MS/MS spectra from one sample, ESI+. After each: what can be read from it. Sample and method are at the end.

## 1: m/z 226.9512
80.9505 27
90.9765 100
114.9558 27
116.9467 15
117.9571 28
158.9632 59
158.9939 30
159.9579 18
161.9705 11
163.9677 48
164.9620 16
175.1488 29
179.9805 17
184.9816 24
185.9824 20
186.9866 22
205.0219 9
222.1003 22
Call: Likely inorganic or metal-containing ion. A better scan would help confirm this. Estimated probability 0.78. tR 558 s.

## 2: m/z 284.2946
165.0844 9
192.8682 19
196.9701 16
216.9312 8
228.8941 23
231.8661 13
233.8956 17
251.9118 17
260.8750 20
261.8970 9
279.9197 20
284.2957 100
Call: Ion formula probably C18H38NO+. Some main peaks are unassigned, so the spectrum may be mixed. tR 522 s.

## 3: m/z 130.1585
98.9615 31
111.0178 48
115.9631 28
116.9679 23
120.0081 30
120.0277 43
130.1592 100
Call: The ion is C8H20N+. A better scan would help confirm this. Some main peaks are unassigned, so the spectrum may be mixed. tR 508 s.

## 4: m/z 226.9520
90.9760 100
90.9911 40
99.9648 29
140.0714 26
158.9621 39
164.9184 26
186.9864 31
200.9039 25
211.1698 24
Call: Likely inorganic or metal-containing ion. A better scan would help confirm this. Estimated probability 0.78. tR 523 s.

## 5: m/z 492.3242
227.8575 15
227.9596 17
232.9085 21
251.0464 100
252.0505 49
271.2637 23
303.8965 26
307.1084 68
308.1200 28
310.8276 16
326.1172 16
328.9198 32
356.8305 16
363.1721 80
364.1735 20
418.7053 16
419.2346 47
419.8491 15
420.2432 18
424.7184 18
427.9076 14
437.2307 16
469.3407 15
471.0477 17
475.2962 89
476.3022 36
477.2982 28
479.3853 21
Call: Precursor loses NH3 to 475.2962. Ion formula probably C28H47NO4P+. This spectrum alone may not be enough to confirm it. tR 462 s.

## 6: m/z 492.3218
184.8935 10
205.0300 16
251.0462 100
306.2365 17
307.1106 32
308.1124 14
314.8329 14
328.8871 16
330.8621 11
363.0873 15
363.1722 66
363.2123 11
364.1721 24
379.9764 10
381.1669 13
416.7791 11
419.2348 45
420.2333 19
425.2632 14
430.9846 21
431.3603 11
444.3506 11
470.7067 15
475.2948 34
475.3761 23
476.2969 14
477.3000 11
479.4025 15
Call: Precursor loses NH3 to 475.2948. Ion formula probably C28H47NO4P+. This spectrum alone may not be enough to confirm it. Estimated probability 0.54. tR 461 s.
Structure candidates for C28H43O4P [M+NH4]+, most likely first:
  0.15 bis(2,4-ditert-butylphenyl) hydrogen phosphate, CC(C)(C)c1ccc(OP(=O)(O)Oc2ccc(C(C)(C)C)cc2C(C)(C)C)c(C(C)(C)C)c1
  0.04 bis(2,6-ditert-butylphenyl) hydrogen phosphate, CC(C)(C)c1cccc(C(C)(C)C)c1OP(=O)(O)Oc1c(C(C)(C)C)cccc1C(C)(C)C
  0.81 something else

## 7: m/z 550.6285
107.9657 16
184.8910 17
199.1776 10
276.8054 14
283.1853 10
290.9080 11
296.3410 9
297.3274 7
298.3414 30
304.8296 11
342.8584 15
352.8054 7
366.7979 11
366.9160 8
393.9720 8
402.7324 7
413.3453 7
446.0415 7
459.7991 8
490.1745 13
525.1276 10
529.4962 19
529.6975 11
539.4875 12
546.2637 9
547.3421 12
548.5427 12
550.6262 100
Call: Ion formula probably C38H80N+. Some main peaks are unassigned, so the spectrum may be mixed. tR 466 s.

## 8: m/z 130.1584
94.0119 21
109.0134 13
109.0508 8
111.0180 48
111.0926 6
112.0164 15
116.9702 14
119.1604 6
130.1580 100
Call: Ion formula probably C8H20N+. A better scan would help confirm this. tR 560 s.

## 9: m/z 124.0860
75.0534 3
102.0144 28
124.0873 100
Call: The ion is C6H10N3+. A better scan would help confirm this. tR 492 s.

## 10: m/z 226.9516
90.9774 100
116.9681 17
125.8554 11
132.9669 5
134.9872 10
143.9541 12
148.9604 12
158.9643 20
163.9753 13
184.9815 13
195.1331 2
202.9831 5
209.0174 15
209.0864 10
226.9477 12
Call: Probably not a sample metabolite as such: salt cluster ion, C3HO4F3Na3+. A better scan would help confirm this. Estimated probability 0.95. tR 565 s.

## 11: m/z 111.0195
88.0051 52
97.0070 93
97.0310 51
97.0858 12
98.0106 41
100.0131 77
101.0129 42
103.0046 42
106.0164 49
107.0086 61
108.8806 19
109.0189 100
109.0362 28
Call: Ion formula probably C2H8O3P+. A better scan would help confirm this. Some main peaks are unassigned, so the spectrum may be mixed. tR 500 s.

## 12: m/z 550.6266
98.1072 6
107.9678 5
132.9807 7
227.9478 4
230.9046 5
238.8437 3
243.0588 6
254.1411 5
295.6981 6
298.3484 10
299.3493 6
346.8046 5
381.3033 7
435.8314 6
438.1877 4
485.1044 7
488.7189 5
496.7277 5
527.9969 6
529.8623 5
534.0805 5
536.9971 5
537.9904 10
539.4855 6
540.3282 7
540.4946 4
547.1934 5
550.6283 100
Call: Ion formula probably C38H80N+. tR 484 s.

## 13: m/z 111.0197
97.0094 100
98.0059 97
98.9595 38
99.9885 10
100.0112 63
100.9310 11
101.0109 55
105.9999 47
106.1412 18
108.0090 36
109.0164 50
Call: Ion formula probably C2H8O3P+. A better scan would help confirm this. Some main peaks are unassigned, so the spectrum may be mixed. tR 494 s.

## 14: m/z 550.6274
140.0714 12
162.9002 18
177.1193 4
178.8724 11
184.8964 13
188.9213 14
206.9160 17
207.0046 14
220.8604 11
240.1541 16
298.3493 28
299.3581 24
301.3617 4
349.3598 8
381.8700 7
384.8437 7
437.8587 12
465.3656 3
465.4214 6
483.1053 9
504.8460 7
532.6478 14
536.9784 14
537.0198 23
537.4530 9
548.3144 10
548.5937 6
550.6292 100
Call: Ion formula probably C38H80N+. Some main peaks are unassigned, so the spectrum may be mixed. tR 465 s.

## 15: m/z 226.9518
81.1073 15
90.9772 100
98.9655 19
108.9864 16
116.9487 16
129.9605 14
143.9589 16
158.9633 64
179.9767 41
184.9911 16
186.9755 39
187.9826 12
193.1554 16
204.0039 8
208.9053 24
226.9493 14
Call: Probably not a sample metabolite as such: salt cluster ion, C3HO4F3Na3+. A better scan would help confirm this. Estimated probability 0.95. tR 557 s.

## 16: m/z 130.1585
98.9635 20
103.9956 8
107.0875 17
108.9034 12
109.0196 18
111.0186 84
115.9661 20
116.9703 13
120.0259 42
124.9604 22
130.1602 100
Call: Ion formula probably C8H20N+. A better scan would help confirm this. Some main peaks are unassigned, so the spectrum may be mixed. tR 563 s.

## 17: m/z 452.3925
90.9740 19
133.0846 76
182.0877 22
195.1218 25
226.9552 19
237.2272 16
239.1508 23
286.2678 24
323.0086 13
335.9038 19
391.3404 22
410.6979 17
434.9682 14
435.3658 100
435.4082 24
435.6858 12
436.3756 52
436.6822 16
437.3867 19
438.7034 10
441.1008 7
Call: Precursor loses NH3 to 435.3658. The ion is C24H54NO6+. A better scan would help confirm this. tR 457 s.

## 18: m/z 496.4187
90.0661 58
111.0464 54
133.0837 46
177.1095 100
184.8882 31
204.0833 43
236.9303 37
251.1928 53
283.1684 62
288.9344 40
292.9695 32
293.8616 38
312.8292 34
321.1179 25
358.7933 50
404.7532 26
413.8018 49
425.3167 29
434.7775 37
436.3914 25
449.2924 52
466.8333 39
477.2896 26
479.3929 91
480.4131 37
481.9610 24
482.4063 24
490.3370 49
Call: Precursor loses NH3 to 479.3929. Ion formula probably C26H58NO7+. A better scan would help confirm this. Some main peaks are unassigned, so the spectrum may be mixed. tR 457 s.

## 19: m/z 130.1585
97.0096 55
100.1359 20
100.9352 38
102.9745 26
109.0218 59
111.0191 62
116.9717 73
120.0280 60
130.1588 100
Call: Ion formula probably C8H20N+. Some main peaks are unassigned, so the spectrum may be mixed. tR 512 s.

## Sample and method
MS platform: maXis
Run type: blank
Method: C18 positive ESI, maXis Q-TOF
Title: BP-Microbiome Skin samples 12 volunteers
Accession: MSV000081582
